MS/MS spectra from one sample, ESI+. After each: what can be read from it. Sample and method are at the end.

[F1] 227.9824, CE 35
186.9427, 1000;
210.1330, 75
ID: Likely inorganic or metal-containing ion. Confidence 0.65. RT = 24.4 min

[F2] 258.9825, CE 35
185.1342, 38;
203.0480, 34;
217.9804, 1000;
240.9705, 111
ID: Likely inorganic or metal-containing ion. Confidence 0.65. The spectrum may be mixed. RT = 24.6 min

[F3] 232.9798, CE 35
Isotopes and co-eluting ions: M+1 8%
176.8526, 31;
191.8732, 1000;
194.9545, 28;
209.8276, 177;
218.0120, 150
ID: Likely inorganic or metal-containing ion. Confidence 0.80. RT = 24.7 min

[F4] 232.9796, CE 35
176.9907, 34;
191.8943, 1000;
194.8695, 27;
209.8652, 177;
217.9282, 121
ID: Likely inorganic or metal-containing ion. Confidence 0.80. RT = 24.7 min

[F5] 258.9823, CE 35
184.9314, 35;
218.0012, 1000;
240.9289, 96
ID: Ion formula probably C7H8BrN4O2+. Much of the strong signal is not assigned to this ion. RT = 24.8 min

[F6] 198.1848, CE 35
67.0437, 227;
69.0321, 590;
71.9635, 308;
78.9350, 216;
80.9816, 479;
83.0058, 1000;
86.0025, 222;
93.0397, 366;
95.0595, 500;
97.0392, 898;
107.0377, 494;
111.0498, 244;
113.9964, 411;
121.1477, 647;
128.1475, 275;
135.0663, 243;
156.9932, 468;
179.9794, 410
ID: Ion formula probably C12H24NO+. Much of the strong signal is not assigned to this ion. RT = 24.8 min

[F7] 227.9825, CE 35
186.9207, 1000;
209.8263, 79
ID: Likely inorganic or metal-containing ion. Confidence 0.65. RT = 24.8 min

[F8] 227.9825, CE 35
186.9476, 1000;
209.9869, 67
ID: Likely inorganic or metal-containing ion. Confidence 0.65. RT = 24.9 min

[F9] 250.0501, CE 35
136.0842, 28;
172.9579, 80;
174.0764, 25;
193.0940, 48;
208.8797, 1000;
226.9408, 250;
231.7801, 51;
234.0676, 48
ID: Likely inorganic or metal-containing ion. Confidence 0.65. RT = 24.9 min

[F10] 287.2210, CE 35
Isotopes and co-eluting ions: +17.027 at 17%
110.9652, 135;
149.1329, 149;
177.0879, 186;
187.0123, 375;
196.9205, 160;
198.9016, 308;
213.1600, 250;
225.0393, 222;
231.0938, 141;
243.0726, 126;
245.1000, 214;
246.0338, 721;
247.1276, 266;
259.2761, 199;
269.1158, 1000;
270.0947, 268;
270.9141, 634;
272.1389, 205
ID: Ion formula probably C16H31O4+. This scan alone may not settle the call. Much of the strong signal is not assigned to this ion. RT = 25.0 min

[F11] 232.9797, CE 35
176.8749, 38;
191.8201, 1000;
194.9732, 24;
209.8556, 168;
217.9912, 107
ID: Likely inorganic or metal-containing ion. This scan alone may not settle the call. Confidence 0.78. RT = 25.1 min

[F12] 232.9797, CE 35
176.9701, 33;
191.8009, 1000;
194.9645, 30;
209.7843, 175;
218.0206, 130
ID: Likely inorganic or metal-containing ion. Confidence 0.65. RT = 25.1 min

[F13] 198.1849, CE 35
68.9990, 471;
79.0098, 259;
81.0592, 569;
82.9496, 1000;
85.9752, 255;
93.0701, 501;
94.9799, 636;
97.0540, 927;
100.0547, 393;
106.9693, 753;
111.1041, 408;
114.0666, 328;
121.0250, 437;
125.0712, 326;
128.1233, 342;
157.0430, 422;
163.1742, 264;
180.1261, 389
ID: Ion formula probably C12H24NO+. Much of the strong signal is not assigned to this ion. The spectrum may be mixed. RT = 25.2 min

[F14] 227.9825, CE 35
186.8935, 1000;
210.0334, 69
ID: Likely inorganic or metal-containing ion. Confidence 0.65. The spectrum may be mixed. RT = 25.3 min

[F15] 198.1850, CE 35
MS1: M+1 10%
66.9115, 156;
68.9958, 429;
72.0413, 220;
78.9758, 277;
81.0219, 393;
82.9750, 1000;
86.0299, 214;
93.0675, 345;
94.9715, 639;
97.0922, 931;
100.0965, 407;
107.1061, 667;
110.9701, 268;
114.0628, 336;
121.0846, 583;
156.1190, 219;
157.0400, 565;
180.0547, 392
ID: Ion formula probably C12H24NO+. Much of the strong signal is not assigned to this ion. RT = 25.3 min

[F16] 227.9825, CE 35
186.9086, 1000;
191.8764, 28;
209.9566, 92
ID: Likely inorganic or metal-containing ion. Confidence 0.65. RT = 25.3 min

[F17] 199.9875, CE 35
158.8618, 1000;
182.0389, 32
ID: Likely inorganic or metal-containing ion. Confidence 0.65. The spectrum may be mixed. RT = 25.3 min

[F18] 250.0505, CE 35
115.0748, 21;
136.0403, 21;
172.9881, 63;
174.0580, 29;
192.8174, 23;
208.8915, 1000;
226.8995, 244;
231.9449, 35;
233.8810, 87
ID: Likely inorganic or metal-containing ion. Confidence 0.65. RT = 25.5 min

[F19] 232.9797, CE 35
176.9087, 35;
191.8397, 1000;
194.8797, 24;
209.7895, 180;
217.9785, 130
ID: Likely inorganic or metal-containing ion. Confidence 0.80. RT = 25.6 min

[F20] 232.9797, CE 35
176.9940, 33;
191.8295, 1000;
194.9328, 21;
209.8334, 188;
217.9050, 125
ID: Likely inorganic or metal-containing ion. This scan alone may not settle the call. Confidence 0.78. RT = 25.6 min

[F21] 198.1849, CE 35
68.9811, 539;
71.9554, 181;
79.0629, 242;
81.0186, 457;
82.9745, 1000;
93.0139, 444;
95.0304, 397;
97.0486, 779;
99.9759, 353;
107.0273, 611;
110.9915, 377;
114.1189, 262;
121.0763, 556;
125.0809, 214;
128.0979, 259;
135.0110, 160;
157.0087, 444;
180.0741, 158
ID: Ion formula probably C12H24NO+. Much of the strong signal is not assigned to this ion. RT = 25.7 min

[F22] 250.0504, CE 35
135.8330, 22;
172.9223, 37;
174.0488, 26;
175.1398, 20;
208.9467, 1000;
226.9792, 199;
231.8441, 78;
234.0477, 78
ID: Likely inorganic or metal-containing ion. Confidence 0.65. RT = 25.8 min

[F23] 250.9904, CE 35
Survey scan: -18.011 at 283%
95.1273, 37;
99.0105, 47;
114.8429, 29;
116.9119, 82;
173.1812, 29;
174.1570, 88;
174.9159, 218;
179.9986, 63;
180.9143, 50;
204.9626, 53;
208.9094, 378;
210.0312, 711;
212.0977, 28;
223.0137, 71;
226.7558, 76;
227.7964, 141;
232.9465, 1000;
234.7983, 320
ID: Likely inorganic or metal-containing ion. Confidence 0.65. RT = 25.9 min

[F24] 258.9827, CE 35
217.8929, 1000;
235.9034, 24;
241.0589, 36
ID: Ion formula probably C7H8BrN4O2+. Much of the strong signal is not assigned to this ion. RT = 26.0 min

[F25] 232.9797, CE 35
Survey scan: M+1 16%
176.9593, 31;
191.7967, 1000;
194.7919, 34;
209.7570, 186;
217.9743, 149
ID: Likely inorganic or metal-containing ion. This scan alone may not settle the call. Confidence 0.78. RT = 26.0 min

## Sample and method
Mass spectrometer: LTQ-FT (Thermo Fisher Scientific)
Sample: blank or medium control
Project: LC-MS analysis of parsley
Repository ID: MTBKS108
